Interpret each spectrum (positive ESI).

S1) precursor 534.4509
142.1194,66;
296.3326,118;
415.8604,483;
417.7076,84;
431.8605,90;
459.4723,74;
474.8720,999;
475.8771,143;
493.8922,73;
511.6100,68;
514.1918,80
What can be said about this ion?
Tentative composition C33H60NO4+. A better scan would help confirm this. RT 5085 s.

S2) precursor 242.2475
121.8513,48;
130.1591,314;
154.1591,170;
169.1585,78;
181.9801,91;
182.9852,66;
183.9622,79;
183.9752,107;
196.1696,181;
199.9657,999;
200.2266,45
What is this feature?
Tentative composition C15H32NO+. A better scan would help confirm this. RT 5158 s.

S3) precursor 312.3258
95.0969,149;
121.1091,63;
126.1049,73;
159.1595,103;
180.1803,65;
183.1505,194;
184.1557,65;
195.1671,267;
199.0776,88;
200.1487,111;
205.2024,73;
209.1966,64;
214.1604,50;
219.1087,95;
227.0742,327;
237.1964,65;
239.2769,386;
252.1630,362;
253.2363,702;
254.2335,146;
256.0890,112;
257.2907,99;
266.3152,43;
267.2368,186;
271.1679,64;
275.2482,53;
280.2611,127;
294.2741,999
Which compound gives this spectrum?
Tentative composition C20H42NO+. Some main peaks are unassigned, so the spectrum may be mixed. RT 5161 s.

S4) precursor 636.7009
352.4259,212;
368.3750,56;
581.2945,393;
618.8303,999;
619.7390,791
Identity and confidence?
Tentative composition C43H90NO+. RT 5202 s.

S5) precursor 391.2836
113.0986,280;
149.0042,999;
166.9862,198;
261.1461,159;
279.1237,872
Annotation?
Tentative composition C24H39O4+. Some main peaks are unassigned, so the spectrum may be mixed. RT 5213 s.

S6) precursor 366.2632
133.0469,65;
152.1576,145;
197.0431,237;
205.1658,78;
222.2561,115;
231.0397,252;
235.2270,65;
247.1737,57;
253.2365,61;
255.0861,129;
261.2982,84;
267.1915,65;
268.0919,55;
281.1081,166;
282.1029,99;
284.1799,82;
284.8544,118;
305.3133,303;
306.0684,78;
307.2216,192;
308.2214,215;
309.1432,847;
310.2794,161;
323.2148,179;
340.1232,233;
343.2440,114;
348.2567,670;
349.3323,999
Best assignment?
Tentative composition C21H36NO4+. Some main peaks are unassigned, so the spectrum may be mixed. RT 5220 s.

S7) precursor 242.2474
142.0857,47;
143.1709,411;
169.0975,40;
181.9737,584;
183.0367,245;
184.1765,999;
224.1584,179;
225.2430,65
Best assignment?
Tentative composition C15H32NO+. A better scan would help confirm this. Some main peaks are unassigned, so the spectrum may be mixed. RT 5223 s.

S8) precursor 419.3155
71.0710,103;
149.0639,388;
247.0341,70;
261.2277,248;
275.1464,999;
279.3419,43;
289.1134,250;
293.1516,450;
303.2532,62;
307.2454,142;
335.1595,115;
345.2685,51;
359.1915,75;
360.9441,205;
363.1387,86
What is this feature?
Tentative composition C26H43O4+. A better scan would help confirm this. Some main peaks are unassigned, so the spectrum may be mixed. RT 5242 s.

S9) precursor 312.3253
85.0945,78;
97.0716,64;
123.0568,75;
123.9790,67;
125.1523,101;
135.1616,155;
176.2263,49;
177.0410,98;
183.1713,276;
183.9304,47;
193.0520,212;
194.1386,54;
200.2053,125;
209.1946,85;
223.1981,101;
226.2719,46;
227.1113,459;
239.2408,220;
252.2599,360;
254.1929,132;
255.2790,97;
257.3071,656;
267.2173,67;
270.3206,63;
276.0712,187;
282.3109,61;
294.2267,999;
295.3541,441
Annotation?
Tentative composition C20H42NO+. Some main peaks are unassigned, so the spectrum may be mixed. RT 5266 s.

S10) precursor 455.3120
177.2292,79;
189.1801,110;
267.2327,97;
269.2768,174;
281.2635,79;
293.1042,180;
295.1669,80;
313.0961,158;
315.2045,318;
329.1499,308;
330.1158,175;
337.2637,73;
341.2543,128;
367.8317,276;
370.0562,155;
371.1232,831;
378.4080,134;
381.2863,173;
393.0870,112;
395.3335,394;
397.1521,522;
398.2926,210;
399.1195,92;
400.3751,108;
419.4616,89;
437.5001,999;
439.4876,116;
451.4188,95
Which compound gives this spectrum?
Tentative composition C27H44NaO4+. Another ion of the same compound would help confirm this. RT 5275 s.

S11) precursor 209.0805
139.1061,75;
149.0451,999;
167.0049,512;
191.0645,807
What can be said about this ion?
Likely siloxane background ion. Estimated probability 0.95. RT 5277 s.

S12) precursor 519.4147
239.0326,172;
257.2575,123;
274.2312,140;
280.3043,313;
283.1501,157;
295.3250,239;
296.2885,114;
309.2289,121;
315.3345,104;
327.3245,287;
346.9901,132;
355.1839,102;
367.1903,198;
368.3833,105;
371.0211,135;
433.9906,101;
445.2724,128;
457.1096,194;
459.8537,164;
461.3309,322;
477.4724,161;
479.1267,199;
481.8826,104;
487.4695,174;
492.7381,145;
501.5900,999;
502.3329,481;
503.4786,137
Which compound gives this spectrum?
Tentative composition C31H55N2O4+. Another ion of the same compound would help confirm this. Some main peaks are unassigned, so the spectrum may be mixed. RT 5314 s.

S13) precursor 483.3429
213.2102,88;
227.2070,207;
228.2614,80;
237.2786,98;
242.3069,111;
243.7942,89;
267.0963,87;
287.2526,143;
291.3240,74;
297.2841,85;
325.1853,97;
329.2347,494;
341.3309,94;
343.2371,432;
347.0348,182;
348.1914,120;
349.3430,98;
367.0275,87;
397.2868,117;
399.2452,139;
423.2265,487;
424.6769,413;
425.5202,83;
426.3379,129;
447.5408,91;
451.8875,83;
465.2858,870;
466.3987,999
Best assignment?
The ion is C29H48NaO4+. A better scan would help confirm this. RT 5315 s.

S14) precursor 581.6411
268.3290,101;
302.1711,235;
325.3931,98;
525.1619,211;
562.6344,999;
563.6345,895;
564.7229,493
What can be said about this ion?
Likely inorganic or metal-containing ion. Estimated probability 0.65. RT 5322 s.

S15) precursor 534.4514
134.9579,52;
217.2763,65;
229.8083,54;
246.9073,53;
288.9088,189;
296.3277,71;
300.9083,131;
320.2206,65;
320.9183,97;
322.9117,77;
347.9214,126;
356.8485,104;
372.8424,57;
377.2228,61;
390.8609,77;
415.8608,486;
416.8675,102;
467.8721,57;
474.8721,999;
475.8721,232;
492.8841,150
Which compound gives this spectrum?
Tentative composition C33H60NO4+. A better scan would help confirm this. RT 5342 s.

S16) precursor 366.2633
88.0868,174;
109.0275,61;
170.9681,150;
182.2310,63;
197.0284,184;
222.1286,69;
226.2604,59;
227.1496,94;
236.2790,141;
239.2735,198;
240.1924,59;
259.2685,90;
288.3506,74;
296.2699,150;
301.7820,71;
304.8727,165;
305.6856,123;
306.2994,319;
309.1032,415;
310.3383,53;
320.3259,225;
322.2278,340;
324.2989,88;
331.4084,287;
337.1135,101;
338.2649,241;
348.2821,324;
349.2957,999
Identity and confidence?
Tentative composition C21H36NO4+. A better scan would help confirm this. Some main peaks are unassigned, so the spectrum may be mixed. RT 5349 s.

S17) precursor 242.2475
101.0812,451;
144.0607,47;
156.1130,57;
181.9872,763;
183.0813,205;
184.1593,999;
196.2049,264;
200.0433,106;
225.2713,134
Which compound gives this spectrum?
Losses from the precursor: C2H6O to 196.2049. RT 5352 s.

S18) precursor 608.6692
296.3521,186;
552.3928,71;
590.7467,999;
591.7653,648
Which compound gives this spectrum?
Tentative composition C41H86NO+. RT 5364 s.

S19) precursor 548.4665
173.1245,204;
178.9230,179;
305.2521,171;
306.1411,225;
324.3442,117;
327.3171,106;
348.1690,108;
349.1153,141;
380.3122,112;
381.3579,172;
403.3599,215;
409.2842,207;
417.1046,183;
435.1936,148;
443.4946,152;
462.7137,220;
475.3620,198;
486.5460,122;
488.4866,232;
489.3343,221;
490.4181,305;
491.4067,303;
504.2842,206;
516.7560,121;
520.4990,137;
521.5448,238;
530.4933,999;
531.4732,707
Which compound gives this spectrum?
Tentative composition C34H62NO4+. A better scan would help confirm this. Some main peaks are unassigned, so the spectrum may be mixed. RT 5400 s.

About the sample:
Organism or sample type: Homo sapiens
MS platform: LTQ Orbitrap Velos
Study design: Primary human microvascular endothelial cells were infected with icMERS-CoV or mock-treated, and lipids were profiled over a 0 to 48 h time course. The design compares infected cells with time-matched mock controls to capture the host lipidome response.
Sample metadata: material: primary human microvascular endothelial cells; treatment: icMERS-CoV infection; extract: MPLEx chloroform phase (lipids); method: lipidomics, positive mode, HSS T3 column, LTQ Orbitrap Velos; time: 24 h
Project: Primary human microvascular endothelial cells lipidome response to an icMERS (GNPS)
